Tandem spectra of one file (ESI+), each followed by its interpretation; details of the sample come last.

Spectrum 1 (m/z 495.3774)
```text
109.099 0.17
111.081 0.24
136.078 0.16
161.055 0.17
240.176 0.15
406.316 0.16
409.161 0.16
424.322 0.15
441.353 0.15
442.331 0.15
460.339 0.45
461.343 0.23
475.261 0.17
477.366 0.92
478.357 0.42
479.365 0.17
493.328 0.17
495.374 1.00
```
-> Ion formula probably C28H51N2O5+. Eluted at 4.7 min.

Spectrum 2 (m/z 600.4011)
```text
159.088 0.09
182.079 0.09 [C9H12NO3+]
396.328 0.23 [C24H46NOS+]
397.327 0.09 [C24H45O4+]
413.345 0.16 [C25H49O2S+]
414.334 0.26 [C27H44NO2+]
415.345 0.14
431.368 0.09
467.394 0.12
485.408 0.41 [C28H57N2O2S+]
486.409 0.17
502.432 0.60
503.439 0.32 [C31H57N3O2+•]
504.426 0.09
520.441 0.22 [C31H58N3O3+]
559.287 0.09
583.380 0.09
600.403 1.00 [precursor]
```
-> Ion formula probably C31H58N3O6S+. Eluted at 5.0 min.

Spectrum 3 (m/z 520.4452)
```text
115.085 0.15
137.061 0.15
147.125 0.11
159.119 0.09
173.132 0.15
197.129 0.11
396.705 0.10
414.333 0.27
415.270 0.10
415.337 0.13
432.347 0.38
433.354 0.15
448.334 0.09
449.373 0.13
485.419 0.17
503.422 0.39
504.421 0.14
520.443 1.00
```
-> Ion formula probably C31H58N3O3+. Eluted at 5.0 min.

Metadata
Sample origin: Mus musculus
Mass spectrometer: maXis
Preparation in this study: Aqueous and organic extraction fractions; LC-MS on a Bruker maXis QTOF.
This injection: material: stool; extract: aqueous
Project: Mouse dataset
